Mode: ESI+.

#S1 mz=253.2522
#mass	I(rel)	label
81.0692	8	C6H9+
83.0843	10	C6H11+
95.0857	15	C7H11+
97.0993	7
109.1001	10	C8H13+
111.1180	4
123.1153	14	C9H15+
141.1272	87	C9H17O+
142.1282	7
169.1578	6	C11H21O+
235.2417	17	C17H31+
253.2525	100	precursor
Result: C17H33O+; most likely C17H32O as [M+H]+. No structure assigned. Retention time: 6.6 min.

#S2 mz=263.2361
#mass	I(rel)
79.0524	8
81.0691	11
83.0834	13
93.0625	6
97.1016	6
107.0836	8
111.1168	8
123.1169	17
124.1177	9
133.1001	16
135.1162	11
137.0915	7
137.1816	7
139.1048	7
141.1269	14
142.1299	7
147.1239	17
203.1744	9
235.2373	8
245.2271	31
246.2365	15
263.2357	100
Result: Composition C18H31O+; not identified further. Retention time: 6.6 min.

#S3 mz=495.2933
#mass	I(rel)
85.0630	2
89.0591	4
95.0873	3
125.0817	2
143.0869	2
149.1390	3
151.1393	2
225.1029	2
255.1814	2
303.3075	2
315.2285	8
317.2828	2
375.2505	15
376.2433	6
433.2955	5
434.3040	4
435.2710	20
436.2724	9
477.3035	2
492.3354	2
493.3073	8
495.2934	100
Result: Composition C25H44NaO8+; not identified further. This scan alone may not settle the call. Retention time: 6.6 min.

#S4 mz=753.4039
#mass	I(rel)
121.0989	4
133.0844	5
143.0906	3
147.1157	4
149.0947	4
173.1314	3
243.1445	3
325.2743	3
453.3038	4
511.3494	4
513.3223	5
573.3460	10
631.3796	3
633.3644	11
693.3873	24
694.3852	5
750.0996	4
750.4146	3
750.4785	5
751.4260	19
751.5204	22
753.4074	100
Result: By mass alone: 173.1314 C13H17+, 147.1157 C11H15+. Retention time: 6.6 min.

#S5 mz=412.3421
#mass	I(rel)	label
81.0668	3
86.0956	58	C5H12N+
87.1004	4
109.0998	3	C8H13+
132.1015	59	C6H14NO2+
133.1067	5
141.1252	5
148.0578	3
233.2231	3
295.1562	3
299.2584	7	C21H33N+•
366.3363	48	C23H44NO2+
367.3382	16
394.3329	18
395.3381	3
410.2583	11
412.3421	100	precursor
Result: Composition C24H46NO4+; not identified further. This scan alone may not settle the call. Retention time: 6.7 min.

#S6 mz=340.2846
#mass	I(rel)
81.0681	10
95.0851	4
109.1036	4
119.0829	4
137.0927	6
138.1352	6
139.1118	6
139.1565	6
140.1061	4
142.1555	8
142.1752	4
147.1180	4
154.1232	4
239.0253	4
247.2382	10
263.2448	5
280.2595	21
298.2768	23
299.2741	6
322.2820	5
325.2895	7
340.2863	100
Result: By mass alone: 140.1061 C8H14NO+, 95.0851 C7H11+. Retention time: 6.7 min.

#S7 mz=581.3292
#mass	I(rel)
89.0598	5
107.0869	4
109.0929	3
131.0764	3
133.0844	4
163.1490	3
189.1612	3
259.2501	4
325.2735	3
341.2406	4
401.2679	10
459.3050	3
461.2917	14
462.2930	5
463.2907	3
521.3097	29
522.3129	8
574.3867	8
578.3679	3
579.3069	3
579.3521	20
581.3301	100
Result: Tentative composition C31H49O10+. This scan alone may not settle the call. Retention time: 6.7 min.

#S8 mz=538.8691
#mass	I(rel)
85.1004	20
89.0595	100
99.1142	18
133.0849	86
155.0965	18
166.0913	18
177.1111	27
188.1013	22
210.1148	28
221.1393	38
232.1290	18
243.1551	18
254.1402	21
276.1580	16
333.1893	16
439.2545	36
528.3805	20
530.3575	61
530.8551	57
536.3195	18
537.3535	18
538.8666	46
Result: By mass alone: 89.0595 C4H9O2+, 85.1004 C6H13+. Possible markers: 89.0595 (polyethylene glycol unit). Retention time: 6.7 min.

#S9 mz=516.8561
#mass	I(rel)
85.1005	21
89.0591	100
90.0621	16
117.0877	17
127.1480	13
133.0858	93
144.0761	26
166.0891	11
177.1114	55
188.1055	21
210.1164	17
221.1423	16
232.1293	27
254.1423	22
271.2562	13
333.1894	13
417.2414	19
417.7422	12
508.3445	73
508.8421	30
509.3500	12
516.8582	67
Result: By mass alone: 144.0761 C5H10N3O2+, 133.0858 C6H13O3+, 127.1480 C9H19+, 89.0591 C4H9O2+, 85.1005 C6H13+. Possible markers: 133.0858 (polyethylene glycol unit), 89.0591 (polyethylene glycol unit). Retention time: 6.7 min.

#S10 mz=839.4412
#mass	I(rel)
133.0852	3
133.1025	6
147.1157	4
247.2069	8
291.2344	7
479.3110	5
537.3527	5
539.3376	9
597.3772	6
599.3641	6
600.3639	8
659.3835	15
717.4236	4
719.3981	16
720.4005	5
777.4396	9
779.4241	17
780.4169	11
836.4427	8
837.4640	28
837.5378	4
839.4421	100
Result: By mass alone: 147.1157 C11H15+, 133.0852 C6H13O3+. Retention time: 6.7 min.

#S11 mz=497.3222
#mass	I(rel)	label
87.0457	5
89.0586	20
133.0857	27
149.1293	4
155.0994	4
166.0889	6
177.1109	15
183.2100	5	C13H27+
199.1245	5
210.1170	6
221.1372	6
254.1382	4
301.2142	4	C20H29O2+
375.2517	17	C23H35O4+
395.2260	6
435.2714	6
436.2725	5
486.3281	7
494.3229	6
494.8491	5
495.2932	64
497.3208	100	precursor
Result: Tentative composition C29H46NaO5+. Another ion of the same compound would help confirm this. Retention time: 6.7 min.

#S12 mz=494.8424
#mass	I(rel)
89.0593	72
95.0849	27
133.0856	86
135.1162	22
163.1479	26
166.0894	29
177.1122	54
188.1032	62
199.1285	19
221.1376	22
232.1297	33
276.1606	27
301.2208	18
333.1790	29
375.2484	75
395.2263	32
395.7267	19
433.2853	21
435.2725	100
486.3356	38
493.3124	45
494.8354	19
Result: By mass alone: 163.1479 C12H19+, 135.1162 C10H15+, 133.0856 C6H13O3+, 95.0849 C7H11+, 89.0593 C4H9O2+. Possible markers: 133.0856 (polyethylene glycol unit), 89.0593 (polyethylene glycol unit). Retention time: 6.7 min.

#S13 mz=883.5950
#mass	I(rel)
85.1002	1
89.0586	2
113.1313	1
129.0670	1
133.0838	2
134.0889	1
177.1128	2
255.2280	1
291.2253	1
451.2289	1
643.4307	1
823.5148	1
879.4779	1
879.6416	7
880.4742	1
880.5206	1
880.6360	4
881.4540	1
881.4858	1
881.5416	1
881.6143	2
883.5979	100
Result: Tentative composition C43H88NaO16+. Another ion of the same compound would help confirm this. Retention time: 6.7 min.

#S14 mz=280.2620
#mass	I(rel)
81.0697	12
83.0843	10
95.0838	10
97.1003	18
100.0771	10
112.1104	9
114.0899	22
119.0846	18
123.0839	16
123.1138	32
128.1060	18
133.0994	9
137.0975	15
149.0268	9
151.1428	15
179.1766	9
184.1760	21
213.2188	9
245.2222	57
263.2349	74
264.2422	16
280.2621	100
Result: Composition C18H34NO+; not identified further. This scan alone may not settle the call. Retention time: 6.7 min.

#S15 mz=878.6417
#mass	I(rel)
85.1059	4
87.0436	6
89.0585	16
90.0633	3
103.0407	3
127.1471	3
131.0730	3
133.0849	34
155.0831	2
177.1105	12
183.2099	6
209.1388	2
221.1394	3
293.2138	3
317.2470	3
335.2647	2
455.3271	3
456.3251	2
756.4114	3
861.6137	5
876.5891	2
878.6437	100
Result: Mass differences fit NH3 to 861.6137. By mass alone: 127.1471 C9H19+, 87.0436 C4H7O2+. Retention time: 6.7 min.

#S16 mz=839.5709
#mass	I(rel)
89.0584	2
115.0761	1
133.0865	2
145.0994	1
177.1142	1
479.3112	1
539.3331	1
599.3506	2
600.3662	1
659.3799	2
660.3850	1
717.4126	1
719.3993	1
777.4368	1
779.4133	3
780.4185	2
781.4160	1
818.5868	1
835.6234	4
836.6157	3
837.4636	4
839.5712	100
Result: Tentative composition C41H84NaO15+. Another ion of the same compound would help confirm this. Retention time: 6.7 min.

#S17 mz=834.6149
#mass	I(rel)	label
85.0991	5
87.0441	12	C4H7O2+
89.0589	42	C4H9O2+
119.0838	4
131.0637	4
133.0848	35	C6H13O3+
177.1122	21	C8H17O4+
178.1145	5
187.1456	4
221.1421	5
283.1792	3
479.3172	8
537.3550	5
539.3312	6
599.3563	5
659.3746	5
717.4153	4
719.4050	5
777.4333	8
779.4222	8
817.5848	7	C41H85O15+
834.6144	100	precursor
Result: C41H88NO15+; most likely C41H84O15 as [M+NH4]+. No structure assigned. This scan alone may not settle the call. Retention time: 6.8 min.
Chance of each structure for C41H84O15 [M+NH4]+: CCCCCCCCCCCCCOCCOCCOCCOCCOCCOCCOCCOCCOCCOCCOCCOCCOCCOCCO (27%) | none of these (73%)

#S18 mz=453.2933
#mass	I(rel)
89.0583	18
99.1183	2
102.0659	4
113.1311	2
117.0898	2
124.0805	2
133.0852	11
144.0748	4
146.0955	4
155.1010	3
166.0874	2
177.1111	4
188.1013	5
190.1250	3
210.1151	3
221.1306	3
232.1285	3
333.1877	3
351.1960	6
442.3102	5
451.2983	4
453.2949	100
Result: By mass alone: 146.0955 C10H12N+, 133.0852 C6H13O3+, 102.0659 C3H8N3O+. Possible markers: 133.0852 (polyethylene glycol unit). Retention time: 6.8 min.

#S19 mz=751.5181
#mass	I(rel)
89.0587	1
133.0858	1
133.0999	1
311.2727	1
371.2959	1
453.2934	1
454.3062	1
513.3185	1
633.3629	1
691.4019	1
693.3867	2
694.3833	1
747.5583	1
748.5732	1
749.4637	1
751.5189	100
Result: Tentative composition C37H76NaO13+. Another ion of the same compound would help confirm this. Retention time: 6.8 min.

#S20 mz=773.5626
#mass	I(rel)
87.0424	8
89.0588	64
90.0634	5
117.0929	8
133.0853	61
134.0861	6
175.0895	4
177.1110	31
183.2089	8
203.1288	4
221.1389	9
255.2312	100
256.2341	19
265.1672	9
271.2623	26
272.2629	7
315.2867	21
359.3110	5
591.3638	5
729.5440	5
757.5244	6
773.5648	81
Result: By mass alone: 133.0853 C6H13O3+, 89.0588 C4H9O2+. Possible markers: 133.0853 (polyethylene glycol unit), 89.0588 (polyethylene glycol unit). Retention time: 6.8 min.

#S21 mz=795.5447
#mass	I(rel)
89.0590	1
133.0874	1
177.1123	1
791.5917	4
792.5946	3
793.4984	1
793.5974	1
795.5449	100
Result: Tentative composition C39H80NaO14+. Another ion of the same compound would help confirm this. Retention time: 6.8 min.

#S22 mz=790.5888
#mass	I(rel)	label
85.1007	5	C6H13+
87.0453	3
89.0587	29	C4H9O2+
99.1169	2	C7H15+
111.1144	2
117.0910	4	C6H13O2+
133.0862	28	C6H13O3+
134.0901	3
177.1119	8	C8H17O4+
178.1161	3
183.2085	2
184.2118	2
221.1363	4
271.2588	2
315.2900	3	C22H37N+•
613.3719	2
735.4832	2
773.5620	8
774.5643	4
787.5117	2
788.5393	2
790.5870	100	precursor
Result: Tentative composition C39H84NO14+. This scan alone may not settle the call. Retention time: 6.8 min.
Chance of each structure for C39H80O14 [M+NH4]+: CCCCCCCCCCCCCOCCOCCOCCOCCOCCOCCOCCOCCOCCOCCOCCOCCOCCO (13%) | none of these (87%)

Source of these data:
Sample origin: Homo sapiens
Mass spectrometer: maXis
Study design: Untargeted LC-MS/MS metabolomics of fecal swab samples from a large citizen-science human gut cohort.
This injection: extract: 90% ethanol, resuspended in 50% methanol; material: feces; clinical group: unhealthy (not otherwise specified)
Dataset: AmericanGut3K dataset
